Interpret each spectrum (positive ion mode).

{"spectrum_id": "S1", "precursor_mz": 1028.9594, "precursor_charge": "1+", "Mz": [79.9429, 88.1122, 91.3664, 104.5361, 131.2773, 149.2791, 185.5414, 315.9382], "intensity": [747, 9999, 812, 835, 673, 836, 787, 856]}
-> Tentative composition C66H126NO6+. Estimated probability 0.81.

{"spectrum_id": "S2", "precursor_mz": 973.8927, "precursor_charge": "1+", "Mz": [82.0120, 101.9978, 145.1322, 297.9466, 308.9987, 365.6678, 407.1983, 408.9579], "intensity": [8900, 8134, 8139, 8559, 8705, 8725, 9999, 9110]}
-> Ion formula C61H117N2O6+; adduct and structure open. This ion alone may not settle the call.

{"spectrum_id": "S3", "precursor_mz": 990.9426, "precursor_charge": "1+", "Mz": [85.1012, 93.0872, 102.1278, 103.8899, 168.9553, 292.2453, 305.1980, 542.2901, 880.0146], "intensity": [551, 516, 9999, 526, 558, 557, 499, 594, 749], "annotation": ["C6H13+", "", "", "", "", "", "", "", ""]}
-> Tentative composition C63H124NO6+. Estimated probability 0.71.

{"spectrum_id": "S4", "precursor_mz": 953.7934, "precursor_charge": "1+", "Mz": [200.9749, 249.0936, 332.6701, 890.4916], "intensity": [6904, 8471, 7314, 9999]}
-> Ion formula C59H110KO6+; adduct and structure open. This ion alone may not settle the call. Some main peaks are unassigned, so the spectrum may be mixed.

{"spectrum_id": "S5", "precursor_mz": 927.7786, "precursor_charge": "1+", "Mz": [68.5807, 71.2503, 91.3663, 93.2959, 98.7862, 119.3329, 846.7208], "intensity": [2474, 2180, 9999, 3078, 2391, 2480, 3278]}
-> Ion formula C57H108KO6+; adduct and structure open. This ion alone may not settle the call. Some main peaks are unassigned, so the spectrum may be mixed.

{"spectrum_id": "S6", "precursor_mz": 688.5215, "precursor_charge": "1+", "Mz": [59.0493, 82.9781, 89.0598, 94.9184, 133.0862, 177.1124, 216.2514, 455.5251, 503.3086, 587.8611], "intensity": [840, 727, 8324, 701, 9999, 3513, 762, 1016, 1399, 1001], "annotation": ["C3H7O+", "", "C4H9O2+", "", "C6H13O3+", "C8H17O4+", "", "", "C22H47O12+", ""]}
-> C34H74NO12+; most likely C34H70O12 as [M+NH4]+. No structure assigned. Estimated probability 0.86.
Chance of each structure for C34H70O12 [M+NH4]+: CCCCCCCCCCCCOCCOCCOCCOCCOCCOCCOCCOCCOCCOCCOCCO 0.36; CCCCCCCCCCC(C)OCCOCCOCCOCCOCCOCCOCCOCCOCCOCCOCCO (in silico) 0.04; none of these 0.60

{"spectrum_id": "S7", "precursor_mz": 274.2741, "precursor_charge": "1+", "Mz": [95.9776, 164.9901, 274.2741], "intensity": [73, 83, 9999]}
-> Ion formula C16H36NO2+; adduct and structure open. A better scan would help confirm this.

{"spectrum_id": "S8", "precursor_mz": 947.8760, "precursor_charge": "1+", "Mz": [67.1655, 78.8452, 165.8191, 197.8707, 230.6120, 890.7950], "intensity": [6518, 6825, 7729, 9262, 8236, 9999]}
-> Ion formula C59H115N2O6+; adduct and structure open. This ion alone may not settle the call. Some main peaks are unassigned, so the spectrum may be mixed.

{"spectrum_id": "S9", "precursor_mz": 468.3899, "precursor_charge": "1+", "Mz": [73.9493, 89.0598, 133.0858, 177.1122, 195.1236, 225.2083, 234.1390, 283.1751, 392.2746, 446.1921], "intensity": [475, 8793, 7558, 2287, 549, 724, 605, 9999, 680, 626], "annotation": ["", "", "", "", "C8H19O5+", "", "", "C12H27O7+", "", ""]}
-> C24H54NO7+; most likely C24H50O7 as [M+NH4]+. No structure assigned. Likely class: Organooxygen compounds. Estimated probability 0.83.
Chance of each structure for C24H50O7 [M+NH4]+: Hexaethylene glycol monododecyl ether, CCCCCCCCCCCCOCCOCCOCCOCCOCCOCCO 0.38; CCCCCCCCCCC(C)OCCOCCOCCOCCOCCOCCO (in silico) 0.05; none of these 0.57

{"spectrum_id": "S10", "precursor_mz": 885.7899, "precursor_charge": "1+", "Mz": [247.8530, 333.3082, 579.5367, 601.5155, 629.5485, 885.7887], "intensity": [134, 138, 793, 1139, 305, 9999], "annotation": ["", "", "C37H71O4+", "C37H70NaO4+", "C39H74NaO4+", "C55H106NaO6+ precursor"]}
-> Tentative composition C55H106NaO6+.

{"spectrum_id": "S11", "precursor_mz": 556.4425, "precursor_charge": "1+", "Mz": [89.0597, 133.0860, 177.1124, 221.1606, 225.7854, 283.1758, 327.1971, 351.7585, 371.2284, 402.2666], "intensity": [9999, 9447, 3742, 590, 523, 671, 582, 525, 5454, 522], "annotation": ["C4H9O2+", "C6H13O3+", "C8H17O4+", "", "", "C12H27O7+", "", "", "C16H35O9+", ""]}
-> [M+NH4]+ of C28H58O9; probably Octaethylene glycol monododecyl ether, CCCCCCCCCCCCOCCOCCOCCOCCOCCOCCOCCOCCO or a near isomer. Likely class: Organooxygen compounds. Estimated probability 0.74.
Chance of each structure for C28H58O9 [M+NH4]+: Octaethylene glycol monododecyl ether, CCCCCCCCCCCCOCCOCCOCCOCCOCCOCCOCCOCCO 0.74; none of these 0.26

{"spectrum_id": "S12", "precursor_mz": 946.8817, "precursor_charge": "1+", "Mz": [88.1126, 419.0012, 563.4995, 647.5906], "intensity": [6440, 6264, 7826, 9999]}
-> Tentative composition C60H116NO6+.

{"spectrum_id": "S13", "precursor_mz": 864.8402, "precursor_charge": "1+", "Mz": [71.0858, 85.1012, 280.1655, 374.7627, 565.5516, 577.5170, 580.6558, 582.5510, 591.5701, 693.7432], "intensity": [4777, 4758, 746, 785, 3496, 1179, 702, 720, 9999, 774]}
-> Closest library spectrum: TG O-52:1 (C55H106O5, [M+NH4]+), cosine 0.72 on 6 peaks; too weak to name it. By mass alone: 85.1012 C6H13+, 71.0858 C5H11+.

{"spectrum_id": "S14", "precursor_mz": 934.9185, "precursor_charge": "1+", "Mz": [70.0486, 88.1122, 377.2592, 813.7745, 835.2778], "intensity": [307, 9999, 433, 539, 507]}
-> Tentative composition C60H120NO5+. Estimated probability 0.53.

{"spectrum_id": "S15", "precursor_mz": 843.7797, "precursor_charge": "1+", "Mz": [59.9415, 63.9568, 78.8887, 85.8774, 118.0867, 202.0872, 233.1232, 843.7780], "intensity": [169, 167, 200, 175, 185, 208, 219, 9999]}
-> Tentative composition C53H104NaO5+. This ion alone may not settle the call.

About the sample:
Species: Homo sapiens
Mass spectrometer: Thermo Q Exactive Orbitrap
Preparation in this study: Monophasic extraction from cell plates with butanol-methanol 1:1; reversed-phase Acquity CSH C18 (100 x 2.1 mm, 1.7 um) LC, Thermo Q Exactive Orbitrap, positive mode.
Study design: Lipidomics of prostate cancer 22Rv1 cells comparing control with two CRISPR knockouts of THEM6, a gene linked to treatment resistance and lipid homeostasis. Each cell line was extracted in three biological replicates with three technical injections each.
Strain: 22Rv1
Extract: butanol-methanol 1:1
Genotype: THEM6 knockout 1 (CRISPR)
Material: prostate cancer cells
Title: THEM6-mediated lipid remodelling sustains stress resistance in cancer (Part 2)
